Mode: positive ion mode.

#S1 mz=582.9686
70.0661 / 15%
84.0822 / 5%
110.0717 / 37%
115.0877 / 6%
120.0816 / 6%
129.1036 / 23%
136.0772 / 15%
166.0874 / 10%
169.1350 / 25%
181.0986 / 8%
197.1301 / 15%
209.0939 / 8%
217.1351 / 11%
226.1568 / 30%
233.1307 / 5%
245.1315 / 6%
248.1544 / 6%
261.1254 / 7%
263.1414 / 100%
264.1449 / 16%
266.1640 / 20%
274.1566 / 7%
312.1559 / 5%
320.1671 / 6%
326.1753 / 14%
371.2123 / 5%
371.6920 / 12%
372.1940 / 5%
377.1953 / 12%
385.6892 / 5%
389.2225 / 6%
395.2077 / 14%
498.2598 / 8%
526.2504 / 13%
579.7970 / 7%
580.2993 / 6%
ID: Small ions: 115.0877 C5H11N2O+, 84.0822 C5H10N+, 70.0661 C4H8N+. No confident formula. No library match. Retention time: 4.1 min.

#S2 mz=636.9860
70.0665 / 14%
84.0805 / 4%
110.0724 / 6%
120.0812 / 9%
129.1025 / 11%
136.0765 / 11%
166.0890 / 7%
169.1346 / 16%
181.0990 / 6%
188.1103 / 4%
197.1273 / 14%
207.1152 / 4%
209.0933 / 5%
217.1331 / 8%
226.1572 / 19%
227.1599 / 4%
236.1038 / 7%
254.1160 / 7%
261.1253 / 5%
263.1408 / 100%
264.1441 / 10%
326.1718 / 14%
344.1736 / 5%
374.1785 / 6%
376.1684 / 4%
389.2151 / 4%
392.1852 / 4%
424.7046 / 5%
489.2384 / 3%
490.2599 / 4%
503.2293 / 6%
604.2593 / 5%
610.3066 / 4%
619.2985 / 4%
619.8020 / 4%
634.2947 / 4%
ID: Small ions: 169.1346 C9H17N2O+, 70.0665 C4H8N+. No confident formula. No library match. Retention time: 4.1 min.

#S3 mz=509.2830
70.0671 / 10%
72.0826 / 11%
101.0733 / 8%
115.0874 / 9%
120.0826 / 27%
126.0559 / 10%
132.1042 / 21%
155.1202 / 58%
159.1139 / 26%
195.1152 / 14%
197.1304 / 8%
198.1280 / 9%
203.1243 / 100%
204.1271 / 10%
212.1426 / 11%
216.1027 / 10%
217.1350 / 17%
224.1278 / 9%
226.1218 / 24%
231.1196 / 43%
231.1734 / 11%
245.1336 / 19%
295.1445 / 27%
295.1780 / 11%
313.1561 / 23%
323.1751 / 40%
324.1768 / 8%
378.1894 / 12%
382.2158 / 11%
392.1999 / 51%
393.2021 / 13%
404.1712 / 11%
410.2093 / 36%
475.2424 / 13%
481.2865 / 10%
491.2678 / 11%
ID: Mass differences fit H2O to 491.2678, CO to 481.2865. Small ions: 126.0559 C6H8NO2+, 115.0874 C5H11N2O+. No confident formula. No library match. Retention time: 4.4 min.

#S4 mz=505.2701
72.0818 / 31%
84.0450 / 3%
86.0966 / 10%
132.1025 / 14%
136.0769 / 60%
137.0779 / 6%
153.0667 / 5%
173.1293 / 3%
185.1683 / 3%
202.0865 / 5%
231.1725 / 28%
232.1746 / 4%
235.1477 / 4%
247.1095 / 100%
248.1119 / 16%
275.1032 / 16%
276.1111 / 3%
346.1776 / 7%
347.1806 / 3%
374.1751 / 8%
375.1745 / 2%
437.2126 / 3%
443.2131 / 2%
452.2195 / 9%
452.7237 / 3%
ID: Small ions: 86.0966 C5H12N+, 72.0818 C4H10N+. No confident formula. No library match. Retention time: 4.2 min.

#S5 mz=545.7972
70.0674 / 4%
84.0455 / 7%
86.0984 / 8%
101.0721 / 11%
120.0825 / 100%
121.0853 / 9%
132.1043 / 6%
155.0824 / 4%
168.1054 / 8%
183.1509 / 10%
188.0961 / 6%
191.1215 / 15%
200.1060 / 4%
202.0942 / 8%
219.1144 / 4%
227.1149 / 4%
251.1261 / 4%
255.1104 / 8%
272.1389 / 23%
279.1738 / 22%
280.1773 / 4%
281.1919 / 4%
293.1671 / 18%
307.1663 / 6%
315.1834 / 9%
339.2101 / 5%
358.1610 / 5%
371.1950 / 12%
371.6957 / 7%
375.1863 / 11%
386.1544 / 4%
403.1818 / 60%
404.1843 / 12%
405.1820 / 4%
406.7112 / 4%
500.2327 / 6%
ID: Small ions: 101.0721 C4H9N2O+, 84.0455 C4H6NO+. No confident formula. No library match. Retention time: 4.4 min.

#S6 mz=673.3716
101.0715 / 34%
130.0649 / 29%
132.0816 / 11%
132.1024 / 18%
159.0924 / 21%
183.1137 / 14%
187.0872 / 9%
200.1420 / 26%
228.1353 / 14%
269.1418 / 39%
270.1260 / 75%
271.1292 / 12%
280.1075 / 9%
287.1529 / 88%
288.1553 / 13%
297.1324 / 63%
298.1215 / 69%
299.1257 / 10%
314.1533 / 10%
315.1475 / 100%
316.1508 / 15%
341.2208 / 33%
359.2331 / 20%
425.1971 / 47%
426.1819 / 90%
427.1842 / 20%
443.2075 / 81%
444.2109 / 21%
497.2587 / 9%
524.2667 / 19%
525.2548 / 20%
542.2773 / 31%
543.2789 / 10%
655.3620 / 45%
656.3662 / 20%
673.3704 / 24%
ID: Mass differences fit H2O to 655.3620. Likely formula C32H48N8O8 ([M+H]+, ion C32H49N8O8+). Estimated probability 0.89. Retention time: 4.1 min.
Chance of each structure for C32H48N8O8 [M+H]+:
  CC(C)CC(NC(=O)C(NC(=O)C(CCC(N)=O)NC(=O)C(Cc1c[nH]c2ccccc12)NC(=O)C(N)CCC(N)=O)C(C)C)C(=O)O (in silico) 0.12
  something else 0.88

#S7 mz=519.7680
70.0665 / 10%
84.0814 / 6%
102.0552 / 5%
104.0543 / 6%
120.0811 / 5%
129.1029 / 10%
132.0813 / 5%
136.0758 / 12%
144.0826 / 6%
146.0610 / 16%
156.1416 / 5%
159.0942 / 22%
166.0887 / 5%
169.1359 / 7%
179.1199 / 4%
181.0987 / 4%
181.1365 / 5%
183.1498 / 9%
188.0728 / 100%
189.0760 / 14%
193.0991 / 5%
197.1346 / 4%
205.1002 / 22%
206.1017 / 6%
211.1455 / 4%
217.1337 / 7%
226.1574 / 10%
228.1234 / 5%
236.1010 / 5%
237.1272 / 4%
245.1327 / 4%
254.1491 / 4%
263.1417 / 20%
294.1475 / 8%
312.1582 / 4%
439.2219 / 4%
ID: Small ions: 84.0814 C5H10N+, 70.0665 C4H8N+. No confident formula. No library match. Retention time: 4.1 min.

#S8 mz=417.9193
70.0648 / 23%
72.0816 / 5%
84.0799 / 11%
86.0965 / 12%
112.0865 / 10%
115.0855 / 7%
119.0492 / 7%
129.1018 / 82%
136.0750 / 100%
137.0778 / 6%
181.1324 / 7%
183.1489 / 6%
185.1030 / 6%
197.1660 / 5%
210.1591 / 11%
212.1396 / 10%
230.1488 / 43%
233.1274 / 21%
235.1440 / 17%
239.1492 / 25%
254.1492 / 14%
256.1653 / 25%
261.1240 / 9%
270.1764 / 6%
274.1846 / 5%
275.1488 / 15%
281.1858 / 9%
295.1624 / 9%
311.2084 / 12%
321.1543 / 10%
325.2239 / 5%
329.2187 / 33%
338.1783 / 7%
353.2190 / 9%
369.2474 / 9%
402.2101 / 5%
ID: Small ions: 115.0855 C5H11N2O+, 86.0965 C5H12N+, 84.0799 C5H10N+, 72.0816 C4H10N+, 70.0648 C4H8N+. No confident formula. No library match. Retention time: 4.0 min.

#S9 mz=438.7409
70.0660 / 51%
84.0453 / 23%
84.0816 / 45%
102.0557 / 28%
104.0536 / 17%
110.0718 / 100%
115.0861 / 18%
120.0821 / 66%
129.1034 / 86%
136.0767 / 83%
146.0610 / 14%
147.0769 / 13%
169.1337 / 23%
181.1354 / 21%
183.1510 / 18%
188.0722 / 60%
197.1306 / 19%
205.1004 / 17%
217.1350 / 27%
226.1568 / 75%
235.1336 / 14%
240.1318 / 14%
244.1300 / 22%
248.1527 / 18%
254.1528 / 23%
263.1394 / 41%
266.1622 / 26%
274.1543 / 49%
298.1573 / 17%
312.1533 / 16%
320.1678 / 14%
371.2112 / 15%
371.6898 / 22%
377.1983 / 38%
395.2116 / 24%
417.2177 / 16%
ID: Small ions: 129.1034 C6H13N2O+, 102.0557 C4H8NO2+, 84.0816 C5H10N+, 84.0453 C4H6NO+, 70.0660 C4H8N+. No confident formula. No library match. Retention time: 4.1 min.

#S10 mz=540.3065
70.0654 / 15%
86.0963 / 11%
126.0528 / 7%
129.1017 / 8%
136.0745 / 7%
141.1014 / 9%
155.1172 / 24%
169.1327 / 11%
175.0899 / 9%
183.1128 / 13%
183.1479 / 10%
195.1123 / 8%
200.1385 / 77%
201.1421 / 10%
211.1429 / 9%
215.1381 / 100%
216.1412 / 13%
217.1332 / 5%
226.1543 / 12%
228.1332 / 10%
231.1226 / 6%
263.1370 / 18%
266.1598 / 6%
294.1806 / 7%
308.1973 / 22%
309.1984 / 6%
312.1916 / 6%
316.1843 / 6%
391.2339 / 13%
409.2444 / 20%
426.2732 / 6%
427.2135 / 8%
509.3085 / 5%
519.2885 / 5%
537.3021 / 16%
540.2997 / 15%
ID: Small ions: 86.0963 C5H12N+, 70.0654 C4H8N+. No confident formula. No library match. Retention time: 4.0 min.

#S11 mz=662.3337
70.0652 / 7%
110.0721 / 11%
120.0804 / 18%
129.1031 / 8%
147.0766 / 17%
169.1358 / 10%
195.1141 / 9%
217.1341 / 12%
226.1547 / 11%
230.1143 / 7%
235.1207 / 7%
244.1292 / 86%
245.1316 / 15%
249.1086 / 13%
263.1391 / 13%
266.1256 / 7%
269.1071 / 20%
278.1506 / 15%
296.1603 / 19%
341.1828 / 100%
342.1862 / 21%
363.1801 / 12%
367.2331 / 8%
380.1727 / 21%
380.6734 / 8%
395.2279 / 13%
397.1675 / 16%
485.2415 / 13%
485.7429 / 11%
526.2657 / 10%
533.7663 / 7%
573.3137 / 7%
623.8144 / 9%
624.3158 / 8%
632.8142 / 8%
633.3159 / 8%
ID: Small ions: 129.1031 C6H13N2O+, 70.0652 C4H8N+. No confident formula. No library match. Retention time: 4.0 min.

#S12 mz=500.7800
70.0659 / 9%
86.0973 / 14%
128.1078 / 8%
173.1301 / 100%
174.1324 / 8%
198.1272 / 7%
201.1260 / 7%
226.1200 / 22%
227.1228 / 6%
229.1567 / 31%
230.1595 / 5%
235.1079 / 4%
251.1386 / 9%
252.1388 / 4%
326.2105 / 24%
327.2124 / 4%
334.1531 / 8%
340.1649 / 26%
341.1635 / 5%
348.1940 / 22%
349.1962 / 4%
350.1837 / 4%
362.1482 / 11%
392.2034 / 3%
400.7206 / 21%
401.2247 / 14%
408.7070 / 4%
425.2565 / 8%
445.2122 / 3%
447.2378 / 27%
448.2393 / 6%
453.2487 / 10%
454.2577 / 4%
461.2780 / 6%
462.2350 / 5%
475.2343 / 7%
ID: Small ions: 86.0973 C5H12N+, 70.0659 C4H8N+. No confident formula. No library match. Retention time: 4.2 min.

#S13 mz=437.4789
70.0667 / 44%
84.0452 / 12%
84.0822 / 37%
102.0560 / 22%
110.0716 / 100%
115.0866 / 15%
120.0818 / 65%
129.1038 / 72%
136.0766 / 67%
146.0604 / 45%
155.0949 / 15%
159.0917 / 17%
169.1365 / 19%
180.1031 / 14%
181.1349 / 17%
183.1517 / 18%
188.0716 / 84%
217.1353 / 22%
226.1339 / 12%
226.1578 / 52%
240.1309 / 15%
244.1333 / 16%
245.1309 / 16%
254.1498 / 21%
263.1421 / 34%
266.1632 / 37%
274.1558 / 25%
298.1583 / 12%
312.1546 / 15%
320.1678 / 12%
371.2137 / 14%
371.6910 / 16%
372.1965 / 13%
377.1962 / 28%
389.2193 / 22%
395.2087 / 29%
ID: Small ions: 115.0866 C5H11N2O+, 102.0560 C4H8NO2+, 84.0822 C5H10N+, 84.0452 C4H6NO+, 70.0667 C4H8N+. No confident formula. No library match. Retention time: 4.1 min.

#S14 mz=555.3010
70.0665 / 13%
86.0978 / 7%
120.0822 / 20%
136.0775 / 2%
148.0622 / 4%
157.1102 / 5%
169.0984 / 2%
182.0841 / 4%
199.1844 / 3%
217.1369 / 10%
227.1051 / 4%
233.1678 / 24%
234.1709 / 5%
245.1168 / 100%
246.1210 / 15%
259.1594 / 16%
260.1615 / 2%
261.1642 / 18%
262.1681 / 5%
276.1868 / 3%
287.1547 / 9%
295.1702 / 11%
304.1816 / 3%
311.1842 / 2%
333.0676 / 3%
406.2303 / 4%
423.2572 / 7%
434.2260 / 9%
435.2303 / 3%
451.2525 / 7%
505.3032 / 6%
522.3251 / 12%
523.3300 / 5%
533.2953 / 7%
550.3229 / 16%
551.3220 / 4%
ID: Small ions: 86.0978 C5H12N+, 70.0665 C4H8N+. No confident formula. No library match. Retention time: 4.4 min.

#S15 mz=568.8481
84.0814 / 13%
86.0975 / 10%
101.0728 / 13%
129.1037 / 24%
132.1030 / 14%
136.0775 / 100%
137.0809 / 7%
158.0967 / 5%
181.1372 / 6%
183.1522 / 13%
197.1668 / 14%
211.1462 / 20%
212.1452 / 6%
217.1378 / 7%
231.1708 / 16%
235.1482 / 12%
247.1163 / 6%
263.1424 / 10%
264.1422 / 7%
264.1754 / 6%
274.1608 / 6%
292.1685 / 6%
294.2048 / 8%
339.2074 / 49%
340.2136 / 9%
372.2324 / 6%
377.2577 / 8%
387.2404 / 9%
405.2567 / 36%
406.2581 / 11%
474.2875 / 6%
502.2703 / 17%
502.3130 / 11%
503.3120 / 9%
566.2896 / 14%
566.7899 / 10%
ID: Small ions: 132.1030 C6H14NO2+, 86.0975 C5H12N+, 84.0814 C5H10N+. No confident formula. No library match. Retention time: 4.4 min.

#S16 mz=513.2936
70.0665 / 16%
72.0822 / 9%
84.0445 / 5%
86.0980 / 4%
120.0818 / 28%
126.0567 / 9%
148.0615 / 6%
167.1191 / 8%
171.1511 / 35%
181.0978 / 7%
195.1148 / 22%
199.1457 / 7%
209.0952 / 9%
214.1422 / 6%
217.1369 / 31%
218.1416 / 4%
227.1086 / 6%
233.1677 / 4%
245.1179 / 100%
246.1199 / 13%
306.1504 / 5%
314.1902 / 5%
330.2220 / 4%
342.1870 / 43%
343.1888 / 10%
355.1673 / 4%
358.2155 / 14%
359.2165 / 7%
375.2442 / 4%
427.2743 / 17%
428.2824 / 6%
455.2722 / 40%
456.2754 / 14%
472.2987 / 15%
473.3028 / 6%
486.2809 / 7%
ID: Small ions: 84.0445 C4H6NO+, 72.0822 C4H10N+, 70.0665 C4H8N+. No confident formula. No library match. Retention time: 4.3 min.

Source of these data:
Source given for the study: food metagenome
MS platform: maXis
Preparation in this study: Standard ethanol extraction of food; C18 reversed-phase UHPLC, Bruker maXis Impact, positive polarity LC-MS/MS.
Run details: extract: ethanol; method: C18 RP-UHPLC, maXis Impact, positive LC-MS/MS; material: Sour_cream
Dataset: GFOP - Food - Plate13 complex
Keywords: Global FoodOmics, GFOP, food, complex foods, metabolome, microbiome
Accession: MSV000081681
